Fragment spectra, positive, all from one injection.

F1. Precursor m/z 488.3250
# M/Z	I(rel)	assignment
81.070	3.2
83.086	3.9
85.101	10.6	C6H13+
89.060	86.9	C4H9O2+
93.070	3.6
95.086	4.0
97.101	3.5
107.070	4.5	C4H11O3+
107.085	3.9
109.101	3.4
121.101	2.7
133.086	40.8	C6H13O3+
151.097	5.3	C6H15O4+
177.112	9.5	C8H17O4+
195.123	39.3	C8H19O5+
285.279	3.7
363.311	3.4
391.342	100.0	C22H47O5+
Identity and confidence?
[M+NH4]+ of C22H46O8S; probably CCCCCCCCCCCCCCOCCOCCOCCOCCOS(=O)(=O)O or a near isomer. Eluted at 9.8 min.
Chance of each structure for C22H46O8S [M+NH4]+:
- CCCCCCCCCCCCCCOCCOCCOCCOCCOS(=O)(=O)O, p=73%
- other, p=27%

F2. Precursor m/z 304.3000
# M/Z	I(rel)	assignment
91.054	40.8	C7H7+
212.237	25.7	C14H30N+
304.300	100.0	C21H38N+ (precursor)
Which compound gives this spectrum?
Benzododecinium, CCCCCCCCCCCC[N+](C)(C)Cc1ccccc1 or a close isomer (C21H38N, [M]+). Eluted at 9.8 min.
Chance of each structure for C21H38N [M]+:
- Benzododecinium, CCCCCCCCCCCC[N+](C)(C)Cc1ccccc1, p=97%
- other, p=3%

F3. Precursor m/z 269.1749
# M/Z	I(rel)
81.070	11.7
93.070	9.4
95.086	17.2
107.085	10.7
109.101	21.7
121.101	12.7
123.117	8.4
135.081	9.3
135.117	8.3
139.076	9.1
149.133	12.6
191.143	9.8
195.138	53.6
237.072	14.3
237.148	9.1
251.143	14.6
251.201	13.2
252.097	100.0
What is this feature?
C15H25O4+; most likely C15H24O4 as [M+H]+. No structure assigned. Eluted at 9.9 min.

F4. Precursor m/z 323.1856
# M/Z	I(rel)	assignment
81.070	38.6	C6H9+
93.070	30.2	C7H9+
95.086	43.1	C7H11+
107.086	44.4	C8H11+
109.101	47.9	C8H13+
119.086	30.5	C9H11+
121.101	31.5	C9H13+
133.101	37.3	C10H13+
135.117	28.5	C10H15+
159.117	26.0	C12H15+
171.117	27.9	C13H15+
189.091	28.5	C12H13O2+
199.169	39.8	C12H23O2+
200.173	100.0
245.154	35.2	C16H21O2+
277.181	28.4	C17H25O3+
287.201	28.5
305.212	31.0
Identity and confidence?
Ion formula C18H27O5+; adduct and structure open. A better scan would help confirm this. Eluted at 10.0 min.

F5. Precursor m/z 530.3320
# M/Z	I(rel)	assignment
81.070	25.2	C6H9+
93.070	20.4	C7H9+
95.086	25.1	C7H11+
107.086	27.0	C8H11+
109.101	18.1	C8H13+
119.086	20.0	C9H11+
121.101	19.5	C9H13+
128.143	58.5
129.147	20.9
133.101	19.1	C10H13+
135.081	17.8	C9H11O+
170.118	100.0	C9H16NO2+
171.121	43.2
279.232	20.6	C18H31O2+
280.235	37.5
281.230	17.6
467.356	31.1
485.367	46.9
Best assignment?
Ion formula C27H48NO9+; adduct and structure open. A better scan would help confirm this. Eluted at 10.0 min.

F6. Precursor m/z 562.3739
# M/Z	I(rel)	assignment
81.070	4.0
83.049	2.8
86.096	3.9
93.070	3.5
95.049	3.2
95.086	3.1
104.107	100.0	C5H14NO+
105.070	2.8
107.086	3.9
109.065	3.1
109.102	3.2
119.086	4.6	C9H11+
121.101	3.8
132.102	17.7	C6H14NO2+
135.080	2.9
145.101	3.6
266.136	4.1
562.373	99.6	C32H52NO7+ (precursor)
Identity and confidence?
Tentatively LDGCC 22:6, CCC=CCC=CCC=CCC=CCC=CCC=CCCC(=O)OCC(O)COC(OCC[N+](C)(C)C)C(=O)[O-] or a related isomer (C32H51NO7, [M+H]+). Eluted at 10.0 min.
Chance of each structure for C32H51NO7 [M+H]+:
- LDGCC 22:6, CCC=CCC=CCC=CCC=CCC=CCC=CCCC(=O)OCC(O)COC(OCC[N+](C)(C)C)C(=O)[O-], p=64%
- CCC=CCC=CCC=CCC=CCC=CCC=CCCC(=O)OC(CO)COC(OCC[N+](C)(C)C)C(=O)[O-] (in silico), p=3%
- other, p=33%

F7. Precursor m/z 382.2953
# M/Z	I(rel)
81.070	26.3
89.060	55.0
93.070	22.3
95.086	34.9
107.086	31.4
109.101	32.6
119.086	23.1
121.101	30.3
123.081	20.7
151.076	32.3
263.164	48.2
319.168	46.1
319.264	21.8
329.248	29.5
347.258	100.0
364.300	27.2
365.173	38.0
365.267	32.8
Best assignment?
Neutral losses: H2O + NH3 to 347.258. Fragments with one fitting formula: 151.076 C9H11O2+, 123.081 C8H11O+, 121.101 C9H13+, 119.086 C9H11+, 109.101 C8H13+, 107.086 C8H11+, 95.086 C7H11+, 93.070 C7H9+, 89.060 C4H9O2+, 81.070 C6H9+. Possible markers: 89.060 (polyethylene glycol unit). Formula: undetermined. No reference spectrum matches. Eluted at 10.0 min.

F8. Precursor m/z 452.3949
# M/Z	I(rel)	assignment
81.070	9.8	C6H9+
85.101	16.5	C6H13+
89.060	100.0
95.085	12.2	C7H11+
101.060	18.6	C5H9O2+
107.086	9.3	C8H11+
109.101	12.9	C8H13+
119.085	9.5	C9H11+
121.101	11.9	C9H13+
133.086	56.4
133.101	11.3	C10H13+
135.080	19.8	C9H11O+
147.117	10.1	C11H15+
159.117	9.3	C12H15+
177.113	10.7
239.149	21.3	C10H23O6+
435.368	25.8	C24H51O6+
452.395	82.8	C24H54NO6+ (precursor)
Best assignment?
Tentative composition C24H54NO6+. Eluted at 10.1 min.
Chance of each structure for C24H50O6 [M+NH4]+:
- CCCCCCCCCCCCCCOCCOCCOCCOCCOCCO, p=29%
- other, p=71%

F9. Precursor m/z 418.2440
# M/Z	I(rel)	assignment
93.070	26.6	C7H9+
95.086	29.6	C7H11+
107.086	28.2	C8H11+
111.044	34.4	C6H7O2+
129.055	37.3	C6H9O3+
175.112	26.1	C12H15O+
189.128	28.8	C13H17O+
201.112	65.6	C10H17O4+
203.107	32.7	C13H15O2+
217.123	44.7	C14H17O2+
249.149	55.1
259.169	35.4	C17H23O2+
263.127	37.1
277.143	100.0
291.196	28.7	C18H27O3+
323.224	37.5
369.193	37.6
401.226	27.2
Identity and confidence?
Ion formula C20H36NO8+; adduct and structure open. A better scan would help confirm this. Eluted at 10.1 min.

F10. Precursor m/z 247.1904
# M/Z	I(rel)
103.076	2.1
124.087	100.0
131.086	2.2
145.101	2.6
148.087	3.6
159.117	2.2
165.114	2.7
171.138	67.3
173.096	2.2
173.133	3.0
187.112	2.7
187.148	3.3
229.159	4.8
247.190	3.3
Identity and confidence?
C13H27O4+; most likely C13H26O4 as [M+H]+. No structure assigned. Eluted at 10.1 min.

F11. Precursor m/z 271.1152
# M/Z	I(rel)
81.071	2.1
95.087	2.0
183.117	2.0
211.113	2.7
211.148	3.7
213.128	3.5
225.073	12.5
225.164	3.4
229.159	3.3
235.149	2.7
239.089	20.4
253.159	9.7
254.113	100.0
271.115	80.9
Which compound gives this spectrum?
Neutral losses: CH4O to 239.089, C2H6O to 225.073. Formula candidates: C17H19OS+ (score 0.70, explains 69%). Assuming C17H19OS+: peaks explained: 239.089 C16H15S+, 225.073 C15H13S+. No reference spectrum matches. Eluted at 10.1 min.

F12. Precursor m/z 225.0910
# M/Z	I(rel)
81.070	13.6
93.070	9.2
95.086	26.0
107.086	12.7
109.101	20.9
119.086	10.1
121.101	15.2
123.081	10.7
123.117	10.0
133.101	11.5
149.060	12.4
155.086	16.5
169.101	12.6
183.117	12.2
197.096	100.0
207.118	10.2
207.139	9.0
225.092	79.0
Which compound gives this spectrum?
Ion formula C15H13O2+; adduct and structure open. Eluted at 10.1 min.

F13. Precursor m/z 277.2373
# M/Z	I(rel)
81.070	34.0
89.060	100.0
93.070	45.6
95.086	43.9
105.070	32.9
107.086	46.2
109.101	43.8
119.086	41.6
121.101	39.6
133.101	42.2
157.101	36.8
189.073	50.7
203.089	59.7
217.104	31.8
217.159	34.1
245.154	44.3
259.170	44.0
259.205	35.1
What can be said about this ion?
Tentative composition C15H33O4+. Eluted at 10.2 min.

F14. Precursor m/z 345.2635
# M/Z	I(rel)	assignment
81.070	32.4	C6H9+
85.101	57.3	C6H13+
93.070	27.5	C7H9+
95.086	57.6	C7H11+
107.086	21.3	C8H11+
113.096	66.2	C7H13O+
121.101	56.4	C9H13+
139.112	50.4	C9H15O+
147.117	29.7	C11H15+
149.096	29.0	C10H13O+
155.107	17.2	C9H15O2+
165.127	37.0	C11H17O+
183.138	22.7	C11H19O2+
185.117	24.9	C10H17O3+
217.143	19.7	C11H21O4+
277.216	100.0	C18H29O2+
295.227	34.3	C18H31O3+
309.243	59.1	C19H33O3+
Best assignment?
A weak lead: FA 18:1;O3 methyl ester, C19H36O5, [M+H]+. Eluted at 10.2 min.

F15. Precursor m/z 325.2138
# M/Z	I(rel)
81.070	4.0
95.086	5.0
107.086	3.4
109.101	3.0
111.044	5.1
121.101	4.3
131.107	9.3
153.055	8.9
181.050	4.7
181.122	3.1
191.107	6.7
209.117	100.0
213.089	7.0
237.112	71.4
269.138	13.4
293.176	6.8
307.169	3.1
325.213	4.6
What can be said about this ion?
Tentative composition C15H34O5P+. A better scan would help confirm this. Much of the strong signal is not assigned to this ion. Eluted at 10.2 min.

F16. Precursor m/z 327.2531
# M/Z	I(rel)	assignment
81.070	56.1	C6H9+
93.070	44.9	C7H9+
95.086	100.0	C7H11+
105.070	27.9	C8H9+
107.086	43.5	C8H11+
109.101	62.6	C8H13+
113.096	29.5	C7H13O+
119.086	37.1	C9H11+
121.101	55.3	C9H13+
133.101	31.3	C10H13+
135.117	33.8	C10H15+
147.117	29.7	C11H15+
211.123	34.6
239.118	40.7
267.175	28.4
277.217	40.0	C18H29O2+
309.185	78.6
309.246	36.6
Annotation?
C19H35O4+; most likely C19H34O4 as [M+H]+. No structure assigned. Eluted at 10.2 min.

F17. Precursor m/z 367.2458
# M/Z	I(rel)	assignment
81.070	26.1	C6H9+
93.070	20.5	C7H9+
95.086	25.9	C7H11+
97.065	10.7	C6H9O+
105.070	13.0	C8H9+
107.086	20.4	C8H11+
109.101	20.9	C8H13+
119.086	15.1	C9H11+
121.101	23.0	C9H13+
133.101	14.9	C10H13+
135.117	11.3	C10H15+
145.101	13.4	C11H13+
147.117	14.9	C11H15+
159.117	12.9	C12H15+
173.133	10.6	C13H17+
278.220	32.7
296.230	18.3
367.245	100.0	C19H36NaO5+ (precursor)
What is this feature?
Tentative composition C19H36NaO5+. A better scan would help confirm this. Eluted at 10.2 min.

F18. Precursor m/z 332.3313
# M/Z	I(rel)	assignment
91.054	39.3	C7H7+
240.269	25.0	C16H34N+
332.331	100.0	C23H42N+ (precursor)
What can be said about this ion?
Benzyl-dimethyl-tetradecylammonium, CCCCCCCCCCCCCC[N+](C)(C)Cc1ccccc1 or a close isomer (C23H42N, [M]+). Likely class: Benzene and substituted derivatives. Eluted at 10.2 min.
Chance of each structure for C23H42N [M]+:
- Benzyl-dimethyl-tetradecylammonium, CCCCCCCCCCCCCC[N+](C)(C)Cc1ccccc1, p=97%
- other, p=3%

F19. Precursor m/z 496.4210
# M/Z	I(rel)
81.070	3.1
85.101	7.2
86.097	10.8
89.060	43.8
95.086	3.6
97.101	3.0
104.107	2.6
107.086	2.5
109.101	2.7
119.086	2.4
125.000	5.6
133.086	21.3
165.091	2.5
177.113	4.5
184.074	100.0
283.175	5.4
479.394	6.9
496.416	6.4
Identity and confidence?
Fragments with one fitting formula: 133.086 C6H13O3+, 89.060 C4H9O2+, 86.097 C5H12N+, 85.101 C6H13+. Possible markers: 133.086 (polyethylene glycol unit), 89.060 (polyethylene glycol unit). Formula: undetermined. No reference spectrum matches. Eluted at 10.2 min.

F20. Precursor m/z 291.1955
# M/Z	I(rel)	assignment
81.070	27.5	C6H9+
85.101	32.1	C6H13+
89.060	50.0
95.086	25.4	C7H11+
107.085	23.9	C8H11+
109.101	28.4	C8H13+
119.086	16.9	C9H11+
121.101	19.6	C9H13+
133.101	19.1	C10H13+
135.081	17.1	C9H11O+
145.101	18.9	C11H13+
151.097	24.0
171.117	18.0	C13H15+
193.122	43.6	C12H17O2+
231.138	40.5	C15H19O2+
249.185	100.0	C16H25O2+
273.185	50.5	C18H25O2+
291.195	83.5	C18H27O3+ (precursor)
Annotation?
C18H27O3+; most likely C18H26O3 as [M+H]+. No structure assigned. Eluted at 10.2 min.

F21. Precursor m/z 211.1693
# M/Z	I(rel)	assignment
81.070	27.1	C6H9+
83.086	18.4	C6H11+
85.065	8.0	C5H9O+
85.101	12.7	C6H13+
95.049	5.8	C6H7O+
95.086	33.3	C7H11+
97.101	10.6	C7H13+
98.984	100.0
109.065	24.8	C7H9O+
109.101	43.2	C8H13+
113.060	6.6	C6H9O2+
123.080	13.2	C8H11O+
123.117	22.7	C9H15+
127.075	61.3	C7H11O2+
137.096	5.4	C9H13O+
141.091	5.7	C8H13O2+
165.164	27.4	C12H21+
211.169	81.2	C13H23O2+ (precursor)
Identity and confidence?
C13H23O2+; most likely C13H22O2 as [M+H]+. No structure assigned. Eluted at 10.3 min.

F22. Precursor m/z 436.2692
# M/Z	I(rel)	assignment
81.070	5.6	C6H9+
83.086	5.2	C6H11+
93.070	4.6	C7H9+
95.085	6.3	C7H11+
105.070	3.9
107.086	5.0	C8H11+
109.065	4.0
109.101	41.5	C8H13+
115.076	11.9	C6H11O2+
119.086	7.1	C9H11+
121.101	5.2	C9H13+
127.112	100.0	C8H15O+
133.101	5.3	C10H13+
145.101	4.3	C11H13+
159.117	4.0	C12H15+
171.117	4.4	C13H15+
227.107	4.9	C15H15O2+
418.349	9.8
Which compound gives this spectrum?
Tentative composition C24H38NO6+. Eluted at 10.3 min.

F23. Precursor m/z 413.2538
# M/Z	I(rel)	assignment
81.070	35.8	C6H9+
93.070	24.0	C7H9+
95.086	55.0	C7H11+
107.086	25.7	C8H11+
109.101	22.9	C8H13+
115.075	79.9	C6H11O2+
119.086	23.2	C9H11+
133.101	27.5	C10H13+
143.086	19.3	C11H11+
145.101	21.5	C11H13+
159.117	20.9	C12H15+
203.107	20.3	C13H15O2+
231.102	21.7
263.128	20.9
323.186	62.2	C18H27O5+
359.222	20.3	C22H31O4+
377.233	100.0	C22H33O5+
395.351	20.9
Annotation?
C22H37O7+; most likely C22H36O7 as [M+H]+. No structure assigned. Eluted at 10.3 min.

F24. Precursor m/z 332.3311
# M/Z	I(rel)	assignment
81.070	1.7	C6H9+
91.054	34.1	C7H7+
93.070	1.3
95.086	1.9	C7H11+
105.034	3.4
107.086	1.8	C8H11+
109.101	2.2	C8H13+
111.080	1.2
119.086	1.9	C9H11+
121.101	1.5	C9H13+
223.169	1.2
240.269	21.6	C16H34N+
251.163	1.4
283.194	1.2
297.187	2.1
314.219	1.4
315.196	3.1
332.332	100.0	C23H42N+ (precursor)
Which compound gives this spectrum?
[M]+ of C23H42N; probably Benzyl-dimethyl-tetradecylammonium, CCCCCCCCCCCCCC[N+](C)(C)Cc1ccccc1 or a near isomer. Eluted at 10.3 min.
Chance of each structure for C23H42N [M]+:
- Benzyl-dimethyl-tetradecylammonium, CCCCCCCCCCCCCC[N+](C)(C)Cc1ccccc1, p=89%
- other, p=11%

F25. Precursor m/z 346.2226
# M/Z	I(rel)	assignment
81.070	5.2	C6H9+
95.086	6.8	C7H11+
105.070	9.8	C8H9+
107.086	3.3
109.101	4.6	C8H13+
113.060	100.0	C6H9O2+
121.101	4.2	C9H13+
135.117	5.1	C10H15+
139.076	3.2
141.047	3.0
141.091	41.7	C8H13O2+
143.044	2.8
195.102	5.7
201.164	10.8	C15H21+
219.175	12.0	C15H23O+
251.201	22.6	C16H27O2+
265.181	3.5
297.208	3.0
What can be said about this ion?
Tentative composition C17H32NO6+. Eluted at 10.4 min.

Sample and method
Source given for the study: environmental samples
Mass spectrometer: Q Exactive
Study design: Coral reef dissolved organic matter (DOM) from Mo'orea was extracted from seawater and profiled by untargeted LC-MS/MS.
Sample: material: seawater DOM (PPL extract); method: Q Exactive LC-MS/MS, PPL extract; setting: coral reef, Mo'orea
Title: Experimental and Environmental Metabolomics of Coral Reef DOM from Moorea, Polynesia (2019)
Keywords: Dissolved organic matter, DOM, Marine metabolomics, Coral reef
